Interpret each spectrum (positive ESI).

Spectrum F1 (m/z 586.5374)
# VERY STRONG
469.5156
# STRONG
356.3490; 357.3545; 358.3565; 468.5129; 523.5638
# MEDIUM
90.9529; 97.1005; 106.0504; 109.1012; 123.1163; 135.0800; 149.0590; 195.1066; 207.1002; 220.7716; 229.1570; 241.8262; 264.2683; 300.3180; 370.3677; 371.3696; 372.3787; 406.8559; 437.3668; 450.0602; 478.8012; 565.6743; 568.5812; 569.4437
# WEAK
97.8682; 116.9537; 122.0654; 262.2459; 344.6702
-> Ion formula probably C35H72NO5+. Retention 3724 s.

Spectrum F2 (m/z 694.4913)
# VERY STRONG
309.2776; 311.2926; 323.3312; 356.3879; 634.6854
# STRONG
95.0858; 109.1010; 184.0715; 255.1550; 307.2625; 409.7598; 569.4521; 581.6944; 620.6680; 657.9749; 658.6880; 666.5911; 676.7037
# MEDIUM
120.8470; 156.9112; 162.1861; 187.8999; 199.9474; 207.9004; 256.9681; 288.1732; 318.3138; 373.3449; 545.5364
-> Low-mass fragments fit 109.1010 C8H13+, 95.0858 C7H11+. No formula scored well. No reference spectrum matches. Retention 3758 s.

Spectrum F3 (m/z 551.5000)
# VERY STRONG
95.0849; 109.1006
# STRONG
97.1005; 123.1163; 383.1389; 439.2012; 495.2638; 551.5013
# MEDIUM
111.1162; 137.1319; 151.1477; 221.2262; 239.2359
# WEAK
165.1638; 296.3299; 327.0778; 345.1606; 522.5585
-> Ion formula C35H67O4+; adduct and structure open. Retention 3721 s.
Peak formulas, by exact mass: 95.0849: C7H11+ | 97.1005: C7H13+ | 109.1006: C8H13+ | 111.1162: C8H15+ | 123.1163: C9H15+ | 137.1319: C10H17+ | 151.1477: C11H19+ | 221.2262: C16H29+ | 239.2359: C16H31O+ | 551.5013: C35H67O4+ (precursor)

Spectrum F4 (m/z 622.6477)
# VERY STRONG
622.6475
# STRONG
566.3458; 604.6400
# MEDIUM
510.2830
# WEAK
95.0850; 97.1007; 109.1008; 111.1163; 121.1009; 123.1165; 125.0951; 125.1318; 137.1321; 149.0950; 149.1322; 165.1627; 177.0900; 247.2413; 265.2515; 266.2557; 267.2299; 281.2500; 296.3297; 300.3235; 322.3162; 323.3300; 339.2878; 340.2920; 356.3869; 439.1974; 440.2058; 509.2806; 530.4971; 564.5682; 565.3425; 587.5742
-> Precursor loses H2O to 604.6400. Low-mass fragments fit 137.1321 C10H17+, 123.1165 C9H15+, 111.1163 C8H15+, 109.1008 C8H13+, 97.1007 C7H13+, 95.0850 C7H11+. No formula scored well. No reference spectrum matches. Retention 3744 s.

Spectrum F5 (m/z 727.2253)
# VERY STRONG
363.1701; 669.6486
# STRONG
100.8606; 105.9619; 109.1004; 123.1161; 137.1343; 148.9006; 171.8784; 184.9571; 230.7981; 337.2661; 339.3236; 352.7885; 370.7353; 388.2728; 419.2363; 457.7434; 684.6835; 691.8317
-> Low-mass fragments fit 123.1161 C9H15+, 109.1004 C8H13+. No formula scored well. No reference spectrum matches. Retention 3739 s.

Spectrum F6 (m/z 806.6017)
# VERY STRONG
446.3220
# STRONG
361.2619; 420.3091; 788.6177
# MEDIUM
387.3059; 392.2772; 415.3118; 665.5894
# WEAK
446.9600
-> Ion formula probably C47H85NO7P+. A better scan would help confirm this. Retention 3723 s.

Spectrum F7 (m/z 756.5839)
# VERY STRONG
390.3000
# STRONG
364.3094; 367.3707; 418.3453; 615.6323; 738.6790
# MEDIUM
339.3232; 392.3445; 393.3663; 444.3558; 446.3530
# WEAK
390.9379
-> Ion formula C43H83NO7P+; adduct and structure open. A better scan would help confirm this. Retention 3694 s.

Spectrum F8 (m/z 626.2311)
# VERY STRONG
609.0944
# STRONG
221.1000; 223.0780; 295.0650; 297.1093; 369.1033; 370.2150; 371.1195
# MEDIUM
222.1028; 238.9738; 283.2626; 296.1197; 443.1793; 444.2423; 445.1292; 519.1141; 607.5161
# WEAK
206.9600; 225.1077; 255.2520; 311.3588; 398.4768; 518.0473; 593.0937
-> Reads as siloxane background ion. A better scan would help confirm this. Retention 3754 s.

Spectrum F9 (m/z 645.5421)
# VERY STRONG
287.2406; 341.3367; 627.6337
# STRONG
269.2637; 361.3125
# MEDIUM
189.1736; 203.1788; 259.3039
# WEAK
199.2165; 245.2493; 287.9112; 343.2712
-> Ion formula C41H73O5+; adduct and structure open. A better scan would help confirm this. Some main peaks are unassigned, so the spectrum may be mixed. Retention 3757 s.

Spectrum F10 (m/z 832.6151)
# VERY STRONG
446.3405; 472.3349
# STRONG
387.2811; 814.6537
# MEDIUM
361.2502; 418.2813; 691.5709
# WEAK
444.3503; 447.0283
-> Ion formula probably C49H87NO7P+. Retention 3731 s.
Peak formulas, by exact mass: 446.3405: C31H44NO+

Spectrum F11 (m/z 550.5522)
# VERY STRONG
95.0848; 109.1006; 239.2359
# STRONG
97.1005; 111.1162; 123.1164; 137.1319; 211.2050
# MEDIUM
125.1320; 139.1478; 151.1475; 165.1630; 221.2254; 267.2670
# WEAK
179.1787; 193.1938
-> Ion formula probably C36H72NO2+. This ion alone may not settle the call. Retention 3734 s.
Peak formulas, by exact mass: 95.0848: C7H11+ | 97.1005: C7H13+ | 109.1006: C8H13+ | 111.1162: C8H15+ | 123.1164: C9H15+ | 125.1320: C9H17+ | 137.1319: C10H17+ | 139.1478: C10H19+ | 151.1475: C11H19+ | 165.1630: C12H21+ | 211.2050: C14H27O+ | 221.2254: C16H29+ | 239.2359: C16H31O+ | 267.2670: C18H35O+

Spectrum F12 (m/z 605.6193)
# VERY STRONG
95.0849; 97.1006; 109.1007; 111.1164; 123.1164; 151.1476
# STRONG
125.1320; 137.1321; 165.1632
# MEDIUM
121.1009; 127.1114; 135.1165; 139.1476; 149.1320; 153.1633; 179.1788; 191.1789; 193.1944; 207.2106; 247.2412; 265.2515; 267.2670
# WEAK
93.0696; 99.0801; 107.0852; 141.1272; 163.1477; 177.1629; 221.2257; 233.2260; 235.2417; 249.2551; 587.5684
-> Ion C41H81O2+, likely [M+H]+ of C41H80O2; structure open. Retention 3691 s.
Peak formulas, by exact mass: 95.0849: C7H11+ | 97.1006: C7H13+ | 109.1007: C8H13+ | 111.1164: C8H15+ | 121.1009: C9H13+ | 123.1164: C9H15+ | 125.1320: C9H17+ | 127.1114: C8H15O+ | 135.1165: C10H15+ | 137.1321: C10H17+ | 139.1476: C10H19+ | 149.1320: C11H17+ | 151.1476: C11H19+ | 153.1633: C11H21+ | 165.1632: C12H21+ | 179.1788: C13H23+ | 191.1789: C14H23+ | 193.1944: C14H25+ | 207.2106: C15H27+ | 247.2412: C18H31+ | 265.2515: C18H33O+ | 267.2670: C18H35O+

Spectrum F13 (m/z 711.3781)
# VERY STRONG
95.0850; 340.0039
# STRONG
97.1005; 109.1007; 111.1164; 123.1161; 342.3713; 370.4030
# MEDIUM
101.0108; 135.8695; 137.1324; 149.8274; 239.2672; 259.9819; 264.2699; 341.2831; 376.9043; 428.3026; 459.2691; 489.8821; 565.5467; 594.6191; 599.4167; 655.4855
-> Low-mass fragments fit 137.1324 C10H17+, 123.1161 C9H15+, 111.1164 C8H15+, 109.1007 C8H13+, 97.1005 C7H13+, 95.0850 C7H11+. No formula scored well. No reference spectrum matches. Retention 3697 s.

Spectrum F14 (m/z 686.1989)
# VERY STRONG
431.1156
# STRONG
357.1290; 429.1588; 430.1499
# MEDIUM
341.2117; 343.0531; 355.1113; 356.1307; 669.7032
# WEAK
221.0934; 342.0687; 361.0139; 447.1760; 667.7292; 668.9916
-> Reads as siloxane background ion. A better scan would help confirm this. Retention 3720 s.

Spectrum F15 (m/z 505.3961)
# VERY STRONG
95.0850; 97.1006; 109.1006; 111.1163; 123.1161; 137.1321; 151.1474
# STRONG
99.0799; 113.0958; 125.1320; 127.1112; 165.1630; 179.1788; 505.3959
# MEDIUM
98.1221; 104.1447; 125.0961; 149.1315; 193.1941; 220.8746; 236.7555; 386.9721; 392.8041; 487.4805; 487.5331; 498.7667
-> Low-mass fragments fit 165.1630 C12H21+, 151.1474 C11H19+, 149.1315 C11H17+, 137.1321 C10H17+, 127.1112 C8H15O+, 125.1320 C9H17+, 125.0961 C8H13O+, 123.1161 C9H15+, 113.0958 C7H13O+, 111.1163 C8H15+, 109.1006 C8H13+, 99.0799 C6H11O+, 97.1006 C7H13+, 95.0850 C7H11+. Tentative formulas, best first: C30H53N2O4+, score 0.38. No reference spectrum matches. Retention 3711 s.

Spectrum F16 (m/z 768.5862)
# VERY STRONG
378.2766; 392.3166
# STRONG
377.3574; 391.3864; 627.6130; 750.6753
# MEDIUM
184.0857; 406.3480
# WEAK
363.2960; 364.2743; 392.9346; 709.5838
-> Ion formula probably C44H83NO7P+. Retention 3706 s.

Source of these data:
Organism: Homo sapiens
MS platform: LTQ Orbitrap Velos
Preparation in this study: MPLEx chloroform/methanol extraction, lipid (organic) phase analysed by LC-MS/MS on LTQ Orbitrap Velos, HSS T3 column, positive mode.
Method: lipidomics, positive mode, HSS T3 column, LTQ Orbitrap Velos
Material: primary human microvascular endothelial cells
Extract: MPLEx chloroform phase (lipids)
Time: 48 h
Treatment: mock infection
Dataset: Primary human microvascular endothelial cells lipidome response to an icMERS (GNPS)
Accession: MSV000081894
